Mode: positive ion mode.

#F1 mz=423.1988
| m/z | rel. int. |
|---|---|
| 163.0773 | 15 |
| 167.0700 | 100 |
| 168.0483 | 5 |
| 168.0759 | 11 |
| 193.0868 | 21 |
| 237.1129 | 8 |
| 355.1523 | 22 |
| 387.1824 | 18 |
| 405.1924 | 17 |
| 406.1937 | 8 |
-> [M+H]+ of C22H30O8; best candidate, uncertain: 5,5'-Dimethoxysecoisolariciresinol, COc1cc(CC(CO)C(CO)Cc2cc(OC)c(O)c(OC)c2)cc(OC)c1O. Likely class: Dibenzylbutane lignans. Confidence 0.57. tR 3.0 min.
Possible structures for C22H30O8 [M+H]+ (probability): 5,5'-Dimethoxysecoisolariciresinol, COc1cc(CC(CO)C(CO)Cc2cc(OC)c(O)c(OC)c2)cc(OC)c1O (57%); something else (43%)
Peak assignments: 167.0700 C9H11O3+; 193.0868 C11H13O3+; 237.1129 C13H17O4+ loss of C9H14O4; 355.1523 C21H23O5+ loss of CH8O3; 387.1824 C22H27O6+ loss of 2 H2O; 405.1924 C22H29O7+ loss of H2O

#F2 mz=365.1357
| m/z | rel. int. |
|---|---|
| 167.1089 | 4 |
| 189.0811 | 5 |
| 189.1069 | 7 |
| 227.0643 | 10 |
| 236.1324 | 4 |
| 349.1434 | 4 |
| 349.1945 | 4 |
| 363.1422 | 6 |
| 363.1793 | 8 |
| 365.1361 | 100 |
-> Tentative composition C20H22NaO5+. This ion alone may not settle the call. tR 3.1 min.

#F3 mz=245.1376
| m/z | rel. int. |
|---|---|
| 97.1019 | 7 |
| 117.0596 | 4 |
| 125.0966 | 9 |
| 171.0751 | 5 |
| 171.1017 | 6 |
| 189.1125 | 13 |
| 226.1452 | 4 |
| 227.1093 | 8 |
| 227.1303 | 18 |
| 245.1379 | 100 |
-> Tentative composition C12H21O5+. Confidence 0.55. tR 3.0 min.
Peak assignments: 97.1019 C7H13+ loss of C5H8O5; 125.0966 C8H13O+ loss of C4H8O4; 171.1017 C9H15O3+ loss of C3H6O2; 189.1125 C9H17O4+ loss of C3H4O; 227.1303 C12H19O4+ loss of H2O; 245.1379 C12H21O5+ precursor

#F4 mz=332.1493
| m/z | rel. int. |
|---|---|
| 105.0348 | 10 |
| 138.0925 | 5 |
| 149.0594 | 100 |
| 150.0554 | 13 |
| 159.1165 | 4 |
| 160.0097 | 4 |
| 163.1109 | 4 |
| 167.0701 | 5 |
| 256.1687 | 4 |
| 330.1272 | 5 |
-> Ion C18H22NO5+, likely [M+H]+ of C18H21NO5; structure open. Confidence 0.73. tR 3.1 min.
Peak assignments: 105.0348 C7H5O+; 138.0925 C8H12NO+ loss of C10H10O4; 149.0594 C9H9O2+ loss of C9H13NO3; 150.0554 C8H8NO2+ loss of C10H14O3; 159.1165 C12H15+ loss of C6H7NO5; 167.0701 C9H11O3+ loss of C9H11NO2

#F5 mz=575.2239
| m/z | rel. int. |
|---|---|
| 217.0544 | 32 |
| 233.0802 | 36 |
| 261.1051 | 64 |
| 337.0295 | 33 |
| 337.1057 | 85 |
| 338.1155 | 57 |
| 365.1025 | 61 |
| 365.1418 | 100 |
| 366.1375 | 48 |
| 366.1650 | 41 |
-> Ion C31H36NaO9+, likely [M+Na]+ of C31H36O9; structure open. A better scan would help confirm this. Confidence 0.72. tR 2.9 min.
Peak assignments: 217.0544 C5H13O9+; 337.0295 C16H10NaO7+; 365.1418 C22H21O5+

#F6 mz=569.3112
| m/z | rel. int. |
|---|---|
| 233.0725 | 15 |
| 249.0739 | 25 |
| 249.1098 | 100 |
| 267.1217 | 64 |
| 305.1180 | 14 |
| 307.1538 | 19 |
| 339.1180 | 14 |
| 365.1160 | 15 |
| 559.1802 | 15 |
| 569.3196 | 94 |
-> [M+Na]+ of C24H50O13; best candidate, uncertain: dodecaethylene glycol, OCCOCCOCCOCCOCCOCCOCCOCCOCCOCCOCCOCCO. This ion alone may not settle the call. Confidence 0.68. tR 2.9 min.

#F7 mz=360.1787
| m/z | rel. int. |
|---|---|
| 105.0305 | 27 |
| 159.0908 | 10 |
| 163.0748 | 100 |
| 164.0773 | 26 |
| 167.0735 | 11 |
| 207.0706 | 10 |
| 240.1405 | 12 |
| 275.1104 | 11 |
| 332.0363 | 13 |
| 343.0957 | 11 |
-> [M+NH4]+ of C20H22O5; a weak lead is Di(propylene glycol) dibenzoate, CC(COCC(C)OC(=O)c1ccccc1)OC(=O)c1ccccc1 or something close to it. A better scan would help confirm this. Confidence 0.60. tR 2.7 min.
Possible structures for C20H22O5 [M+NH4]+ (probability): Di(propylene glycol) dibenzoate, CC(COCC(C)OC(=O)c1ccccc1)OC(=O)c1ccccc1 (26%); 2-(2-benzoyloxypropoxy)propyl benzoate, CC(COC(=O)c1ccccc1)OCC(C)OC(=O)c1ccccc1 (9%); 2-(1-benzoyloxypropan-2-yloxy)propyl benzoate, CC(COC(=O)c1ccccc1)OC(C)COC(=O)c1ccccc1 (8%); 3-(3-benzoyloxypropoxy)propyl benzoate, O=C(OCCCOCCCOC(=O)c1ccccc1)c1ccccc1 (6%); something else (51%)
Peak assignments: 163.0748 C10H11O2+ loss of C10H15NO3; 240.1405 C16H18NO+ loss of C4H8O4

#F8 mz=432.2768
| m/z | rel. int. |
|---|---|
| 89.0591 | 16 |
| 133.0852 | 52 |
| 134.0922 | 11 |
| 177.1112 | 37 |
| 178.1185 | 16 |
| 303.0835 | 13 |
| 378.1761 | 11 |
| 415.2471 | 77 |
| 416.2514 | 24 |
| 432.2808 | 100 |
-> Tentative composition C18H42NO10+. This ion alone may not settle the call. tR 2.5 min.

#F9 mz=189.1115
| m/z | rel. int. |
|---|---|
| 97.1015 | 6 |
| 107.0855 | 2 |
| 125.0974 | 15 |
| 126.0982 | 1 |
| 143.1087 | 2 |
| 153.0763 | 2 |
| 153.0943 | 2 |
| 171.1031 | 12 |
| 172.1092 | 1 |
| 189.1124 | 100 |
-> Ion C9H17O4+, likely [M+H]+ of C9H16O4; structure open. A better scan would help confirm this. Confidence 0.91. tR 3.1 min.
Possible structures for C9H16O4 [M+H]+ (probability): Azelaic acid, O=C(O)CCCCCCCC(=O)O (36%); something else (64%)
Peak assignments: 97.1015 C7H13+ loss of C2H4O4; 107.0855 C8H11+ loss of CH6O4; 125.0974 C8H13O+ loss of CH2O2 + H2O; 171.1031 C9H15O3+ loss of H2O; 189.1124 C9H17O4+ precursor

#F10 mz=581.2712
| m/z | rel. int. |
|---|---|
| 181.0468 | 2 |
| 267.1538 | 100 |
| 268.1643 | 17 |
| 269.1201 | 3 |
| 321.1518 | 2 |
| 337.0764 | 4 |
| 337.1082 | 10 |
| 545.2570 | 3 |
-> Tentative composition C31H42NaO9+. A better scan would help confirm this. Some main peaks are unassigned, so the spectrum may be mixed. tR 3.0 min.

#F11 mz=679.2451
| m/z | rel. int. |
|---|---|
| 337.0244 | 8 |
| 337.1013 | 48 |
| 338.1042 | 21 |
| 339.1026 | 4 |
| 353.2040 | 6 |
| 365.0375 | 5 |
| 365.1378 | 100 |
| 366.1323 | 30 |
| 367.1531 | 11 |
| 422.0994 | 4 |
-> No formula scored well. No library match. tR 2.9 min.

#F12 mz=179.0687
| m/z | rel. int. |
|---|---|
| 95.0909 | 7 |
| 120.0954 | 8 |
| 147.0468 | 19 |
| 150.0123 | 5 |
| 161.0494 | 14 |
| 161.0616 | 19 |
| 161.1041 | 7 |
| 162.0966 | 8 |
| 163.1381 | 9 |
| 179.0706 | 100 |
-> Composition C10H11O3+; not identified further. A better scan would help confirm this. tR 3.0 min.

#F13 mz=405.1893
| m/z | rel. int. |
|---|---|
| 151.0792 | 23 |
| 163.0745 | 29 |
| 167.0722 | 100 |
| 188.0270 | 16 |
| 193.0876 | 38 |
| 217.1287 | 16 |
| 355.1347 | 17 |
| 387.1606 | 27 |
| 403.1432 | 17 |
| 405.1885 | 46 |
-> Ion C22H29O7+, likely [M+H]+ of C22H28O7; structure open. A better scan would help confirm this. Confidence 0.78. tR 3.0 min.
Possible structures for C22H28O7 [M+H]+ (probability): COc1cc(CCC(=O)CC(O)CCc2cc(OC)c(O)c(OC)c2)ccc1O (16%); something else (84%)
Peak assignments: 163.0745 C10H11O2+; 167.0722 C9H11O3+; 193.0876 C11H13O3+; 405.1885 C22H29O7+ precursor

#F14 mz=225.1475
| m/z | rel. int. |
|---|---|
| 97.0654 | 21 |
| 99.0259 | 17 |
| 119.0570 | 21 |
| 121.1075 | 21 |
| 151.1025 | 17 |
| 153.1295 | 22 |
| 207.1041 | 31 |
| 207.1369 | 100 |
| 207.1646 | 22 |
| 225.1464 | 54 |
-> Composition C13H21O3+; not identified further. A better scan would help confirm this. tR 3.1 min.

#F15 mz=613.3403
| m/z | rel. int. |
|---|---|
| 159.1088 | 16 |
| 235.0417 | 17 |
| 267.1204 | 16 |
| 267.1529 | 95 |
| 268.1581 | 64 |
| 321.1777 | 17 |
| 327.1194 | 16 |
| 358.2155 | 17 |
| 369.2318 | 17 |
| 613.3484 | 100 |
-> Composition C26H54NaO14+; not identified further. This ion alone may not settle the call. tR 2.9 min.

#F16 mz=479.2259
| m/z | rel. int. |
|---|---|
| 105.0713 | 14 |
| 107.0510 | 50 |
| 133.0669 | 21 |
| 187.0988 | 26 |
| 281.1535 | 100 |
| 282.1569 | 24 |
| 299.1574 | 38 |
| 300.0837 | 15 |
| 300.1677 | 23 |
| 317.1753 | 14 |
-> Tentative composition C25H35O9+. A better scan would help confirm this. Some main peaks are unassigned, so the spectrum may be mixed. tR 3.2 min.

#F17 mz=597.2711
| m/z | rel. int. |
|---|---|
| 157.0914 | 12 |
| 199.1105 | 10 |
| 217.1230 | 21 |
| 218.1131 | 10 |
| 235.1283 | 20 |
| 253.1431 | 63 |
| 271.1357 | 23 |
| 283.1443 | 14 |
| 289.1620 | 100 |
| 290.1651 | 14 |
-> Ion C26H45O15+, likely [M+H]+ of C26H44O15; structure open. A better scan would help confirm this. Confidence 0.87. tR 2.8 min.
Peak assignments: 199.1105 C14H15O+; 217.1230 C14H17O2+; 253.1431 C14H21O4+; 271.1357 C17H19O3+

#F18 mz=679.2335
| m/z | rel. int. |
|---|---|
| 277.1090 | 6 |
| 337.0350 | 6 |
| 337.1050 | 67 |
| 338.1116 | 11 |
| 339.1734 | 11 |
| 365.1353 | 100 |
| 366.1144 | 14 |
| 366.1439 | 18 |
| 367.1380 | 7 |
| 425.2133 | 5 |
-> Candidate ion formulas, none certain: C34H40NaO13+, score 0.09. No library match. tR 3.0 min.

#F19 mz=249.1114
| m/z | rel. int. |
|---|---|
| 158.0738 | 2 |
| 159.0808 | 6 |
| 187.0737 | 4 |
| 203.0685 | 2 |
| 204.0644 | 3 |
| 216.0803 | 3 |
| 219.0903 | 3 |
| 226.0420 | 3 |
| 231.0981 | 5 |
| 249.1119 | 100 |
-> Tentative composition C14H17O4+. tR 2.8 min.

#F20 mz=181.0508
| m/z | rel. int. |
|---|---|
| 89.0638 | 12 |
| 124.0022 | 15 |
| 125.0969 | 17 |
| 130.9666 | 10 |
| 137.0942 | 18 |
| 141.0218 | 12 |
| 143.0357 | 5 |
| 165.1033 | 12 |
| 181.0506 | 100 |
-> Tentative composition C9H9O4+. A better scan would help confirm this. tR 2.9 min.

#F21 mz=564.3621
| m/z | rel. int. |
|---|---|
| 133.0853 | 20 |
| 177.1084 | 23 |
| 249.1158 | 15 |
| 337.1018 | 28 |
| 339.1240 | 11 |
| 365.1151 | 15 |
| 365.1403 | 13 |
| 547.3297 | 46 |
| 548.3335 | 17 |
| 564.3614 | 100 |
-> Tentative composition C24H54NO13+. A better scan would help confirm this. tR 2.8 min.

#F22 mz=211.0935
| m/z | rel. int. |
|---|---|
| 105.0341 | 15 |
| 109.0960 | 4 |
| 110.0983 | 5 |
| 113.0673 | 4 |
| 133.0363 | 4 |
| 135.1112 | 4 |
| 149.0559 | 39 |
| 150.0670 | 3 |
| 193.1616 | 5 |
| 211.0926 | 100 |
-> Small ions: 135.1112 C5H15N2O2+, 110.0983 C7H12N+. No formula scored well. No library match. tR 3.1 min.

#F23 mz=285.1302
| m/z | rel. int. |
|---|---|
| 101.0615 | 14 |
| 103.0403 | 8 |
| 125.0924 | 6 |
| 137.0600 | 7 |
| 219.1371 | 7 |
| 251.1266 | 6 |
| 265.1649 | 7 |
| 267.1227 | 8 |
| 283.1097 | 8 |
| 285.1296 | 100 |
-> Tentative composition C12H22NaO6+. This ion alone may not settle the call. tR 3.0 min.

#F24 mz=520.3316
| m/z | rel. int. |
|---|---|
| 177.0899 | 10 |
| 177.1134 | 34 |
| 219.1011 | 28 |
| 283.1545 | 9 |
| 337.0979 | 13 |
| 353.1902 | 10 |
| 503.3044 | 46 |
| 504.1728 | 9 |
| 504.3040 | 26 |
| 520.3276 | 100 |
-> Tentative composition C22H50NO12+. A better scan would help confirm this. tR 2.7 min.

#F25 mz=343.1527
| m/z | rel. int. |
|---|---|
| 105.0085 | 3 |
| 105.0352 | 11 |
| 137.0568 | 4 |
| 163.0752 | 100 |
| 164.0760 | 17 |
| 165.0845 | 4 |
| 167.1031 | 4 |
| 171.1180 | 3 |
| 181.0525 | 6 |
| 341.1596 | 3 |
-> [M+H]+ of C20H22O5; best candidate, uncertain: Di(propylene glycol) dibenzoate, CC(COCC(C)OC(=O)c1ccccc1)OC(=O)c1ccccc1. A better scan would help confirm this. Confidence 0.59. tR 3.1 min.
Possible structures for C20H22O5 [M+H]+ (probability): Di(propylene glycol) dibenzoate, CC(COCC(C)OC(=O)c1ccccc1)OC(=O)c1ccccc1 (59%); 2-(2-benzoyloxypropoxy)propyl benzoate, CC(COC(=O)c1ccccc1)OCC(C)OC(=O)c1ccccc1 (7%); 3-(3-benzoyloxypropoxy)propyl benzoate, O=C(OCCCOCCCOC(=O)c1ccccc1)c1ccccc1 (5%); something else (29%)
Peak assignments: 105.0352 C7H5O+; 163.0752 C10H11O2+ loss of C10H12O3

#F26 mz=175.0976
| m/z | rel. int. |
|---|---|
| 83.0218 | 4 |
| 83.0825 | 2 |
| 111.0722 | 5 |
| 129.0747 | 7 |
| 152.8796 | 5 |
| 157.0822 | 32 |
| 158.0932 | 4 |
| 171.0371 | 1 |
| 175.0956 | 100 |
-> Composition C8H15O4+; not identified further. A better scan would help confirm this. tR 2.6 min.

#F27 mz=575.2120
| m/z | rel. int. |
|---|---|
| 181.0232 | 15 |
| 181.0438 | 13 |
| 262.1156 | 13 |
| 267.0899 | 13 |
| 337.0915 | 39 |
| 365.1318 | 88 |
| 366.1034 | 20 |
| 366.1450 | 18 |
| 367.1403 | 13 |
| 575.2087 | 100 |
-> Tentative composition C27H36NaO12+. A better scan would help confirm this. tR 2.9 min.

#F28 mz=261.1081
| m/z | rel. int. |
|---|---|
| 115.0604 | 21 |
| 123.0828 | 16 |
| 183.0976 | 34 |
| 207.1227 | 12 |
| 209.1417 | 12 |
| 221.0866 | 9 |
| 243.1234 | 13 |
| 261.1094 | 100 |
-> Tentative composition C13H18NaO4+. This ion alone may not settle the call. tR 2.8 min.

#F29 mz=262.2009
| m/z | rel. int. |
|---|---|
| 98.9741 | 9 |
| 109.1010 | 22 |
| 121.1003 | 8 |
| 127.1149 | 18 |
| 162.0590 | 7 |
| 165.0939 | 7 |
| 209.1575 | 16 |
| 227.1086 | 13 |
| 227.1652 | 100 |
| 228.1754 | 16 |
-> Ion C13H28NO4+, likely [M+NH4]+ of C13H24O4; structure open. A better scan would help confirm this. Confidence 0.92. tR 2.9 min.
Peak assignments: 109.1010 C8H13+ loss of C5H15NO4; 121.1003 C9H13+ loss of C4H15NO4; 227.1652 C13H23O3+ loss of H2O + NH3

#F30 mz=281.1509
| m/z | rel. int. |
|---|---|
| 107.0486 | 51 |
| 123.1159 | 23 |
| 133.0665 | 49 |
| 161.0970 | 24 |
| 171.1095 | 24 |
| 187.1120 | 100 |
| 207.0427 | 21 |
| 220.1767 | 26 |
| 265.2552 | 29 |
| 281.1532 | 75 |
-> Tentative composition C19H21O2+. A better scan would help confirm this. tR 3.2 min.

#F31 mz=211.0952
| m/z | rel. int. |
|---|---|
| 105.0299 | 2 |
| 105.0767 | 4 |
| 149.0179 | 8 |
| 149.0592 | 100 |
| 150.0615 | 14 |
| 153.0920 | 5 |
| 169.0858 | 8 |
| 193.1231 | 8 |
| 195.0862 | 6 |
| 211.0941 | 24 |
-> [M+H]+ of C11H14O4, probably 2-(2-Hydroxyethoxy)ethyl benzoate, O=C(OCCOCCO)c1ccccc1. Likely class: Benzene and substituted derivatives. A better scan would help confirm this. Confidence 0.76. tR 2.6 min.
Possible structures for C11H14O4 [M+H]+ (probability): 2-(2-Hydroxyethoxy)ethyl benzoate, O=C(OCCOCCO)c1ccccc1 (76%); something else (24%)
Peak assignments: 149.0592 C9H9O2+ loss of C2H6O2; 153.0920 C9H13O2+ loss of C2H2O2; 169.0858 C9H13O3+ loss of C2H2O

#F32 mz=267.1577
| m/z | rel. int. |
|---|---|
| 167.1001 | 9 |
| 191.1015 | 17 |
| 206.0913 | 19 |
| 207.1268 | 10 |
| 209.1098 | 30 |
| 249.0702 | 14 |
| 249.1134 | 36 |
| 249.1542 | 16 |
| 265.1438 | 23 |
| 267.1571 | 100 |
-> Tentative composition C15H23O4+. A better scan would help confirm this. tR 3.1 min.

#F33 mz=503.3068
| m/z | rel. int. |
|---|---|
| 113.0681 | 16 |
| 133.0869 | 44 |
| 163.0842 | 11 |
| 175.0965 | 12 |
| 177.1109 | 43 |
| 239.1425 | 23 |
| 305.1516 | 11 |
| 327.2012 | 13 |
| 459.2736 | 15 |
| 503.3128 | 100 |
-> No formula scored well. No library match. tR 2.7 min.

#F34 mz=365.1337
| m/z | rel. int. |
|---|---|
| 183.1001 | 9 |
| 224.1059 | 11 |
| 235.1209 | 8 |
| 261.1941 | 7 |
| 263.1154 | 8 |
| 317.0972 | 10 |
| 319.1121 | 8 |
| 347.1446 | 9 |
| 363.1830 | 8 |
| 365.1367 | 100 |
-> Composition C20H22NaO5+; not identified further. This ion alone may not settle the call. tR 2.5 min.

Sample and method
Source: Homo sapiens
Acquired on: maXis
Preparation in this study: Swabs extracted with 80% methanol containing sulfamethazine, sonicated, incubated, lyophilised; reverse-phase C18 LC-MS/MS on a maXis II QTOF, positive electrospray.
Clinical group: deceased
Treatment: decomposition of donor body outdoors
Extract: 80% methanol
Method: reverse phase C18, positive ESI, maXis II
Material: skin swab
Title: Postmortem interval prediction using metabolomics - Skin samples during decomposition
